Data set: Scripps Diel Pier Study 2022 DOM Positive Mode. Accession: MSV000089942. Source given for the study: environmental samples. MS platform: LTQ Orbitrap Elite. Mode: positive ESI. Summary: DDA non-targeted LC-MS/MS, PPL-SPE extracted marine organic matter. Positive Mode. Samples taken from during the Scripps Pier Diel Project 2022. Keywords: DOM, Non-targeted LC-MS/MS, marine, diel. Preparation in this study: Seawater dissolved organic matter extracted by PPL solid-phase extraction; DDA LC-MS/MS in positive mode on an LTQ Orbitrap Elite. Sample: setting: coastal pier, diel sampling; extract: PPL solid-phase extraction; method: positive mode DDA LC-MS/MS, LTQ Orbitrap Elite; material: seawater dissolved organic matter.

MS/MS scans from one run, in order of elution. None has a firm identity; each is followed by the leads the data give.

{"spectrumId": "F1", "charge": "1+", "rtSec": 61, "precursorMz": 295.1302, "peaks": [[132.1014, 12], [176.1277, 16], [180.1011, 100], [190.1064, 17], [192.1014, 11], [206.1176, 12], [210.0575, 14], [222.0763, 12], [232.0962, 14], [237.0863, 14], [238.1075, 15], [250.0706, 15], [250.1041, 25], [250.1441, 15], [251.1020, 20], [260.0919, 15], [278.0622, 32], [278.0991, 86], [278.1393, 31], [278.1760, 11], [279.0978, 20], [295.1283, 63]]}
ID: Ion formula probably C14H19N2O5+.

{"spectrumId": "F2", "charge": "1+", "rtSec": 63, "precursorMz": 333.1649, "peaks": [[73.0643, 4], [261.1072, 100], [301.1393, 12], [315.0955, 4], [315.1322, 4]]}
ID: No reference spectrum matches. Ranked ion formulas (unconfirmed): C14H25N2O7+ (48% of fragment height).

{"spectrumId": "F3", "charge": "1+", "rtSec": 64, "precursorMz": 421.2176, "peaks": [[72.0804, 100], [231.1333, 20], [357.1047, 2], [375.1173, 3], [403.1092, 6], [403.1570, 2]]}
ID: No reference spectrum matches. Ranked ion formulas (unconfirmed): C18H33N2O9+ (50% of fragment height). Fragments with one fitting formula: 72.0804 C4H10N+.

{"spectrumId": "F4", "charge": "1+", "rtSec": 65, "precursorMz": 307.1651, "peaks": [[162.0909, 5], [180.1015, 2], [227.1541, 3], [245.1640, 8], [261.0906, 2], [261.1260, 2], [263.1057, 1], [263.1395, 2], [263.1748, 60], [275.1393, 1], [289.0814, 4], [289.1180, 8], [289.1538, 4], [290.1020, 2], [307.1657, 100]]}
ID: Ion formula probably C16H23N2O4+. This spectrum alone may not be enough to confirm it. Estimated probability 0.60.
Annotated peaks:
- 162.0909 = C10H12NO+ loss of C6H11NO3
- 227.1541 = C15H19N2+ loss of CH4O4
- 245.1640 = C15H21N2O+ loss of CH2O3
- 263.1748 = C15H23N2O2+ loss of CO2
- 289.1538 = C16H21N2O3+ loss of H2O
- 307.1657 = C16H23N2O4+ (precursor)

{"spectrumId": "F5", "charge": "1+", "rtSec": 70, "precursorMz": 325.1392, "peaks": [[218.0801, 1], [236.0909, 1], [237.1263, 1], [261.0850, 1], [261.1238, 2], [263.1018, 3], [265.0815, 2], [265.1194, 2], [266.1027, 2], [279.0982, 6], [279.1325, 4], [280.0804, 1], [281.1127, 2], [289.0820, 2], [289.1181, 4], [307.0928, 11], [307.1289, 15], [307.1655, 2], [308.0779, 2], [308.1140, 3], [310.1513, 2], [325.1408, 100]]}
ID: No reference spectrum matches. Formula: undetermined. Neutral losses: H2O to 307.1289, 2 H2O to 289.1181, CH2O2 to 279.1325.

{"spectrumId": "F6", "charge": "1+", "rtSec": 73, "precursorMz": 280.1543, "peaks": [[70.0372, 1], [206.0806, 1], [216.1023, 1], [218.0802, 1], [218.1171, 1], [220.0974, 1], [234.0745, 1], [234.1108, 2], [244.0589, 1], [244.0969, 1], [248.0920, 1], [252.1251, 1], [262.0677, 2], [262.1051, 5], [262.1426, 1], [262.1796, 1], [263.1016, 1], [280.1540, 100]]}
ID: Ion formula probably C15H22NO4+. This spectrum alone may not be enough to confirm it.

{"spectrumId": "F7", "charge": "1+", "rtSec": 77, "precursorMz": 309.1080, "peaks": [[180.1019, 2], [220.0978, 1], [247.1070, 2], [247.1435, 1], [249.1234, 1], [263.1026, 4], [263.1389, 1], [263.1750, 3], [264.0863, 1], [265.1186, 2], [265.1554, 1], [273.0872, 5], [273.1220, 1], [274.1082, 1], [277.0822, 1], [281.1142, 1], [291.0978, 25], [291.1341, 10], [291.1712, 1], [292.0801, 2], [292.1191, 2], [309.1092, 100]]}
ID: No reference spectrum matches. Formula: undetermined. Neutral losses: H2O to 291.0978, 2 H2O to 273.0872, CH2O2 to 263.1026.

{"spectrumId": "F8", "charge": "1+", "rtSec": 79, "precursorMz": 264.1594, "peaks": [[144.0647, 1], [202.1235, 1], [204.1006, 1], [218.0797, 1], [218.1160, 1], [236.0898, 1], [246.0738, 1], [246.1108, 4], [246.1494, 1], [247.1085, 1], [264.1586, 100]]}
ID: Composition C15H22NO3+; not identified further. This scan alone may not settle the call.

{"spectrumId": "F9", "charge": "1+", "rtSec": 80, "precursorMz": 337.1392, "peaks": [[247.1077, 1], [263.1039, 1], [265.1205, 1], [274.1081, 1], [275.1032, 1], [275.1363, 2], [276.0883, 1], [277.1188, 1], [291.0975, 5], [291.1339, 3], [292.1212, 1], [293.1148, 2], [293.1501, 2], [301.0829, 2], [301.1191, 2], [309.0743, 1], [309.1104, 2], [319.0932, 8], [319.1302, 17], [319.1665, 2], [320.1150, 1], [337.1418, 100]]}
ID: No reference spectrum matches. Formula: undetermined. Neutral losses: CH2O2 to 291.1339, C2H6O to 291.0975.

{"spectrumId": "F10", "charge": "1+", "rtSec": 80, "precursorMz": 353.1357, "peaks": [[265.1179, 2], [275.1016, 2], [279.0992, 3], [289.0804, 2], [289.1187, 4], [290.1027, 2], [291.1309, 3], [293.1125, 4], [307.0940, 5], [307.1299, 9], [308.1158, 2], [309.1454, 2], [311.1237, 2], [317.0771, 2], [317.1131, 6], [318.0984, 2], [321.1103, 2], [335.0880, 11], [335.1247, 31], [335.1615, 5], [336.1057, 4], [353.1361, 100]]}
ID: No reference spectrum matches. Formula: undetermined. Neutral losses: H2O to 335.1247, 2 H2O to 317.1131, CH2O2 to 307.1299, C2H6O to 307.0940.

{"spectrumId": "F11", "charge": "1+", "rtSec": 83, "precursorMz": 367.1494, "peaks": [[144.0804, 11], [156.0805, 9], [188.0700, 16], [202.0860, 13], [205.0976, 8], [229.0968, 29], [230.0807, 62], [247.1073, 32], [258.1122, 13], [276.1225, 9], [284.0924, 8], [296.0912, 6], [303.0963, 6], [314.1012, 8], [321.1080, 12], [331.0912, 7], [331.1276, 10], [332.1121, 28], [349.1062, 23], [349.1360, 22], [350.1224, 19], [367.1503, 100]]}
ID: Tentatively Tryptophan 2-C-mannoside, NC(Cc1c(C2OC(CO)C(O)C(O)C2O)[nH]c2ccccc12)C(=O)O (C17H22N2O7, [M+H]+). Estimated probability 0.60.
Chance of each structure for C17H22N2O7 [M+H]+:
- 0.60 Tryptophan 2-C-mannoside, NC(Cc1c(C2OC(CO)C(O)C(O)C2O)[nH]c2ccccc12)C(=O)O
- 0.10 O=C(O)C1Cc2c([nH]c3ccccc23)C(C(O)C(O)C(O)C(O)CO)N1
- 0.06 1-beta-D-Glucopyranosyl-L-tryptophan, NC(Cc1cn(C2OC(CO)C(O)C(O)C2O)c2ccccc12)C(=O)O
- 0.24 something else
Annotated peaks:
- 144.0804 = C10H10N+
- 156.0805 = C11H10N+
- 188.0700 = C11H10NO2+ loss of C6H13NO5
- 202.0860 = C12H12NO2+ loss of C5H11NO5
- 229.0968 = C13H13N2O2+ loss of C4H10O5
- 230.0807 = C13H12NO3+ loss of C4H11NO4
- 247.1073 = C13H15N2O3+ loss of C4H8O4
- 258.1122 = C15H16NO3+ loss of C2H7NO4
- 276.1225 = C15H18NO4+ loss of C2H5NO3
- 296.0912 = C17H14NO4+ loss of H9NO3
- 303.0963 = C15H15N2O5+ loss of C2H8O2
- 314.1012 = C17H16NO5+ loss of 2 H2O + NH3
- 331.1276 = C17H19N2O5+ loss of 2 H2O
- 332.1121 = C17H18NO6+ loss of H2O + NH3
- 350.1224 = C17H20NO7+ loss of NH3
- 367.1503 = C17H23N2O7+ (precursor)

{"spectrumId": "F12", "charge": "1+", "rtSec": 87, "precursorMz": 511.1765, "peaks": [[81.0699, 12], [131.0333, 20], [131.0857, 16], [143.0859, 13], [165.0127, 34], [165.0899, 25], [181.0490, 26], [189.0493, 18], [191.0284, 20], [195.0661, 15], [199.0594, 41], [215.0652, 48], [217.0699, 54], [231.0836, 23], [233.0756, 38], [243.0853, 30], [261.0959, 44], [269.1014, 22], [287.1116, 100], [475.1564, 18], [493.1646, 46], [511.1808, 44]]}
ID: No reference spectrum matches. Formula: undetermined. Neutral losses: H2O to 493.1646. Fragments with one fitting formula: 131.0333 C5H7O4+, 81.0699 C6H9+.

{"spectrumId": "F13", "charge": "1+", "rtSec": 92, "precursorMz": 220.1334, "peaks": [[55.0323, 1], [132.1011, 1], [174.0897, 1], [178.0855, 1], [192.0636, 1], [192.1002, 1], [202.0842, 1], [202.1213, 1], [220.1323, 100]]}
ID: Likely formula C13H17NO2 ([M+H]+, ion C13H18NO2+). This scan alone may not settle the call. Estimated probability 0.78.
Annotated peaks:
- 132.1011 = C6H14NO2+ loss of C7H4
- 174.0897 = C11H12NO+ loss of C2H6O
- 178.0855 = C10H12NO2+ loss of C3H6
- 192.1002 = C11H14NO2+ loss of C2H4
- 202.1213 = C13H16NO+ loss of H2O
- 220.1323 = C13H18NO2+ (precursor)

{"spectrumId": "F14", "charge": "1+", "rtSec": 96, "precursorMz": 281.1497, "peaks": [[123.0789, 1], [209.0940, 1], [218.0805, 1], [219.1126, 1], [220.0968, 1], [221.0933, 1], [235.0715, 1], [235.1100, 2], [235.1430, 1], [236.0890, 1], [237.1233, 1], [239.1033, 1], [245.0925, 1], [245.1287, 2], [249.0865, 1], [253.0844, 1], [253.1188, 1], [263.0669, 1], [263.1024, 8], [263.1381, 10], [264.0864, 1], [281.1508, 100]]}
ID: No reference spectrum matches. Formula: undetermined. Neutral losses: H2O to 263.1381, C2H4 to 253.1188, 2 H2O to 245.1287.

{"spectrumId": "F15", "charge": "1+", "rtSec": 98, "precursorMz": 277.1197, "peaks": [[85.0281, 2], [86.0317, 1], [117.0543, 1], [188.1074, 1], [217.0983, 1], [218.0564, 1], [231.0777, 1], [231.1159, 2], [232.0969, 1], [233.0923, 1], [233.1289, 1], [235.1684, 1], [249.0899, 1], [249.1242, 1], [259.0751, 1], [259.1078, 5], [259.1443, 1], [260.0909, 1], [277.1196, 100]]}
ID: Likely calcium adduct ion: CaC11H22N2O2Na+. Estimated probability 0.65.
